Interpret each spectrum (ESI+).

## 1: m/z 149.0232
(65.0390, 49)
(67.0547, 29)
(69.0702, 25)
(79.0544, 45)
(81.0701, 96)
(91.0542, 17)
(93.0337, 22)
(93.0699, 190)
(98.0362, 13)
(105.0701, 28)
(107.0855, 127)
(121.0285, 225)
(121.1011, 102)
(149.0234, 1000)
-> The ion is C8H5O3+. Observed at 6.7 min.

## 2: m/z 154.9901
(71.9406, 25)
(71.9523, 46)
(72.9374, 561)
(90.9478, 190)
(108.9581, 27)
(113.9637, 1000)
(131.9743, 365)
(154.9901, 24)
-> Likely inorganic or metal-containing ion. Observed at 7.0 min.

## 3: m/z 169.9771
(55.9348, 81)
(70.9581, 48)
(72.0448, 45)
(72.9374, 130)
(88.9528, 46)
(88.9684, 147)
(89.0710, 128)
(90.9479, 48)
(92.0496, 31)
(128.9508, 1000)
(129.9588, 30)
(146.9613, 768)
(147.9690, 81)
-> Likely inorganic or metal-containing ion. Observed at 7.2 min.

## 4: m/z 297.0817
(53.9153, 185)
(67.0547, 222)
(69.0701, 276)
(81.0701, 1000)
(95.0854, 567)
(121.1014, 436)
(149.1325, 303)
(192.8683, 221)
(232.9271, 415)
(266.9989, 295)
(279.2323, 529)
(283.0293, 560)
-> Likely metal adduct ion. A better scan would help confirm this. Observed at 6.8 min.

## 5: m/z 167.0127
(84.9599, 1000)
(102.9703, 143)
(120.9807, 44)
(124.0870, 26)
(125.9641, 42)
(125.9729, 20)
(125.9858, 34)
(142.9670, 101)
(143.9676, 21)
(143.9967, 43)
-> Likely inorganic or metal-containing ion. Observed at 7.1 min.

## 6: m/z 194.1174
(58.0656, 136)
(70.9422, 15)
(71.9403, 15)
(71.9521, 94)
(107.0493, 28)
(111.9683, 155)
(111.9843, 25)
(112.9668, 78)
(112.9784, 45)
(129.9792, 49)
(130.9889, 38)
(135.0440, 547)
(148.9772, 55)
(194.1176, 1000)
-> C11H16NO2+; most likely C11H16NO2 as [M]+. No structure assigned. Observed at 7.3 min.
Ranked candidates for C11H16NO2 [M]+: (4-carboxyphenyl)methyl-trimethylazanium, C[N+](C)(C)Cc1ccc(C(=O)O)cc1 0.53 | something else 0.47
Peak assignments: 194.1176 C11H16NO2+ precursor | 135.0440 C8H7O2+ (loss of C3H9N) | 107.0493 C7H7O+ (loss of C4H9NO) | 58.0656 C3H8N+ (loss of C8H8O2)

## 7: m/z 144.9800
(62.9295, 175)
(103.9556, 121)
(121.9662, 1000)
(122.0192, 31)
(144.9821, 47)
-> Likely inorganic or metal-containing ion. A better scan would help confirm this. Observed at 7.1 min.

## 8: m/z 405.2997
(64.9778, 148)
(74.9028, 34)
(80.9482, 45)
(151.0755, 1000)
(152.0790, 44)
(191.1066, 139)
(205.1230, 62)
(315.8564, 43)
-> [M+H]+ of C25H40O4; a weak lead is 11'-Carboxy-gamma-chromanol, Cc1c(O)cc2c(c1C)OC(C)(CCCC(C)CCCC(C)CCC(=O)O)CC2 or something close to it. Likely class: Prenol lipids. Observed at 7.4 min.
Ranked candidates for C25H40O4 [M+H]+: 11'-Carboxy-gamma-chromanol, Cc1c(O)cc2c(c1C)OC(C)(CCCC(C)CCCC(C)CCC(=O)O)CC2 0.70 | something else 0.30
Peak assignments: 205.1230 C13H17O2+ | 191.1066 C12H15O2+ | 151.0755 C9H11O2+

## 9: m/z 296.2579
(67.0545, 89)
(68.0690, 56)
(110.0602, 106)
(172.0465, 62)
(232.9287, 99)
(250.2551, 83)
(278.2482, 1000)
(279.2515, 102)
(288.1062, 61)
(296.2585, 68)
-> The ion is C18H34NO2+. A better scan would help confirm this. Observed at 6.7 min.
Peak assignments: 296.2585 C18H34NO2+ precursor | 278.2482 C18H32NO+ (loss of H2O) | 110.0602 C6H8NO+ (loss of C12H26O) | 67.0545 C5H7+

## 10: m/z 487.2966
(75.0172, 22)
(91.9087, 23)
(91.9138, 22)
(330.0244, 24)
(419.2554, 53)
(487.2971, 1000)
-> Ion formula probably C26H44N2NaO3S+. Another ion of the same compound would help confirm this. Observed at 6.9 min.

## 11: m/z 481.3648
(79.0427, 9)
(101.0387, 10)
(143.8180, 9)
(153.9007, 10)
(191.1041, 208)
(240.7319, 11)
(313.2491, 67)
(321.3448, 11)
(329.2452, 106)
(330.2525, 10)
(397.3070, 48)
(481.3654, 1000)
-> Ion formula probably C30H50NaO3+. Observed at 7.3 min.
Peak assignments: 481.3654 C30H50NaO3+ precursor | 397.3070 C25H42NaO2+ (loss of C5H8O) | 329.2452 C20H34NaO2+ (loss of C10H16O) | 313.2491 C20H34NaO+ (loss of C10H16O2) | 191.1041 C10H16NaO2+ | 101.0387 C8H5+

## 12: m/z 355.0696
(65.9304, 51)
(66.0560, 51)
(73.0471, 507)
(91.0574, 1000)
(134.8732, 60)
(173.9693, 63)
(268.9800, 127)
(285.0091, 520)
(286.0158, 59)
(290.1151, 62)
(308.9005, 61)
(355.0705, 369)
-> Likely siloxane background ion. Observed at 6.8 min.

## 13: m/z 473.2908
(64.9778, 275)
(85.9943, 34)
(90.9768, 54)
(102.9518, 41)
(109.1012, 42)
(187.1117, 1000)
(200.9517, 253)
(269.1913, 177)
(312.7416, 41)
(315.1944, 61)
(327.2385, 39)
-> Tentative formulas, best first: C28H41O6+ (48% of fragment height). Observed at 7.1 min.

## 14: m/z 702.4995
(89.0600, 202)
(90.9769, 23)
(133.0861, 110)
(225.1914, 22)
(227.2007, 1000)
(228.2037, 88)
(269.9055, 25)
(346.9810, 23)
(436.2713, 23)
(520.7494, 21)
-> [M+NH4]+ of C34H68O13; probably CCCCCCCCCCCC(=O)OCCOCCOCCOCCOCCOCCOCCOCCOCCOCCOCCO or a near isomer. Observed at 6.7 min.
Ranked candidates for C34H68O13 [M+NH4]+: CCCCCCCCCCCC(=O)OCCOCCOCCOCCOCCOCCOCCOCCOCCOCCOCCO 0.74 | something else 0.26
Peak assignments: 227.2007 C14H27O2+ | 133.0861 C6H13O3+ | 89.0600 C4H9O2+

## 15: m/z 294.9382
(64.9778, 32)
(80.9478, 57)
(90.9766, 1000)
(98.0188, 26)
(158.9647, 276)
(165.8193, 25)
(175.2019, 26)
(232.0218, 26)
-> Likely inorganic or metal-containing ion. Observed at 7.5 min.

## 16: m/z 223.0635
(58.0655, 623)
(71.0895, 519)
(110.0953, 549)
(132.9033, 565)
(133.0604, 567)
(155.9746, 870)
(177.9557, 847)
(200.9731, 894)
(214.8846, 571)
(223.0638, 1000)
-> Likely inorganic or metal-containing ion. A better scan would help confirm this. Observed at 6.8 min.

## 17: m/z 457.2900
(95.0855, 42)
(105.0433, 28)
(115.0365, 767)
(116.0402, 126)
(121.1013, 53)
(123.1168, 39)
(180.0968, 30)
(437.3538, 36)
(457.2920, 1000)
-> Small ions: 123.1168 C9H15+, 121.1013 C9H13+, 95.0855 C7H11+. Observed at 7.0 min.

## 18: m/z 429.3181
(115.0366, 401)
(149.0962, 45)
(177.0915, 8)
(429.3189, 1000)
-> C22H46NaO6+; most likely C22H46O6 as [M+Na]+. No structure assigned. Observed at 6.8 min.
Peak assignments: 429.3189 C22H46NaO6+ precursor | 149.0962 C10H13O+ | 115.0366 C3H8NaO3+

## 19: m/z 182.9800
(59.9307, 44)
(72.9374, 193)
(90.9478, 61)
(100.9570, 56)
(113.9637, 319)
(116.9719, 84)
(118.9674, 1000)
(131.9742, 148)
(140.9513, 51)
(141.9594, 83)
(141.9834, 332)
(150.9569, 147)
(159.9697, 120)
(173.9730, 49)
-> Likely inorganic or metal-containing ion. Observed at 7.1 min.

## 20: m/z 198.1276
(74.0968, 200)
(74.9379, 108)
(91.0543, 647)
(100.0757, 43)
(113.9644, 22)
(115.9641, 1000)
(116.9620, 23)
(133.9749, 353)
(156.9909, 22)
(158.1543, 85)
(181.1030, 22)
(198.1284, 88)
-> The ion is C14H16N+. Some main peaks are unassigned, so the spectrum may be mixed. Observed at 7.5 min.

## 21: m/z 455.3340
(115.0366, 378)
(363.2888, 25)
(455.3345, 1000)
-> C24H48NaO6+; most likely C24H48O6 as [M+Na]+. No structure assigned. Observed at 7.0 min.
Peak assignments: 455.3345 C24H48NaO6+ precursor | 115.0366 C3H8NaO3+

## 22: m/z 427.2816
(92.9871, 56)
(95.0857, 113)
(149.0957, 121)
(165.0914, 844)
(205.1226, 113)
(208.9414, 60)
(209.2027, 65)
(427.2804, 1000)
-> Tentative formulas, best first: C20H44O7P+ (72% of fragment height); C25H40NaO4+ (72% of fragment height). Small ions: 95.0857 C7H11+. Observed at 7.1 min.

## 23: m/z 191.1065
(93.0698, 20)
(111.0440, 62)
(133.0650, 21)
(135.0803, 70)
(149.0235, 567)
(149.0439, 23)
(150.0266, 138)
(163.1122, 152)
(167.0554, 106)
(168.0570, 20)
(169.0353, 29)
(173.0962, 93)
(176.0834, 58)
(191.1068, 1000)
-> The ion is C12H15O2+. A better scan would help confirm this. Observed at 6.8 min.

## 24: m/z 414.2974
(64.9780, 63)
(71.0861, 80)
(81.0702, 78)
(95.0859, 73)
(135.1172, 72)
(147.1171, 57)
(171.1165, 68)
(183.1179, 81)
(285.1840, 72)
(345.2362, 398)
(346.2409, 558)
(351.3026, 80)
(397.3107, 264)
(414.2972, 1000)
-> The ion is C24H41NNaO3+. Another ion of the same compound would help confirm this. Observed at 7.0 min.

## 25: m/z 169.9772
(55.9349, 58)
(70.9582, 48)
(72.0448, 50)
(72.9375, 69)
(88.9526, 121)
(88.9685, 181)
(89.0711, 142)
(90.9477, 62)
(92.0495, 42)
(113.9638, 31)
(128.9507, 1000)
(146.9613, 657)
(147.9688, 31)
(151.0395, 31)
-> Likely inorganic or metal-containing ion. Observed at 6.7 min.

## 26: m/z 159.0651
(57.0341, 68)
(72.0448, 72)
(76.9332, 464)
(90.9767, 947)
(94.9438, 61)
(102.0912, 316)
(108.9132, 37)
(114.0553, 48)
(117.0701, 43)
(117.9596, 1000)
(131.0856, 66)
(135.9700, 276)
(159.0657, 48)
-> Ion formula probably C7H11O4+. Some main peaks are unassigned, so the spectrum may be mixed. Observed at 6.8 min.

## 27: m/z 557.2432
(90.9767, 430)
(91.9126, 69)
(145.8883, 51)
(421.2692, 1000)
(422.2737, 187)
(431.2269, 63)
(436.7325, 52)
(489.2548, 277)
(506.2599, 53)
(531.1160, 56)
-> Unknown. Observed at 6.8 min.

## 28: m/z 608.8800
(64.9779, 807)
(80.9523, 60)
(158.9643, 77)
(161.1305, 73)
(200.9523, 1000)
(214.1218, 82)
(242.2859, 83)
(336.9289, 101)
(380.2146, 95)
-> Likely inorganic or metal-containing ion. Observed at 7.5 min.

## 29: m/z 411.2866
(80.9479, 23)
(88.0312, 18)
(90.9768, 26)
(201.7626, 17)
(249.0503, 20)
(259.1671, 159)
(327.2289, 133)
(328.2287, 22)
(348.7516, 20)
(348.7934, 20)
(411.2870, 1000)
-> C25H40NaO3+; most likely C25H40O3 as [M+Na]+. No structure assigned. A better scan would help confirm this. Observed at 7.4 min.
Ranked candidates for C25H40O3 [M+Na]+: CCC1CC(CC)C2C3CC(CC3C(=O)OCOCC3(C)CC4CCC3C4)C12 0.09 | CCC1CC(CC)C2C3CC(CC3C(=O)OCOC3(CC)CC4CCC3C4)C12 0.08 | something else 0.83
Peak assignments: 411.2870 C25H40NaO3+ precursor | 327.2289 C20H32NaO2+ (loss of C5H8O) | 259.1671 C15H24NaO2+ (loss of C10H16O) | 88.0312 C7H4+•

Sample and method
Organism or sample type: Rattus norvegicus
Instrument: Q Exactive
Preparation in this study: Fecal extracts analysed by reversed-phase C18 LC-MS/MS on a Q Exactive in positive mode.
Treatment: prebiotic diet
Material: feces
Setting: normal light-dark cycle
Dataset: ONR Primary - Rat - fecal
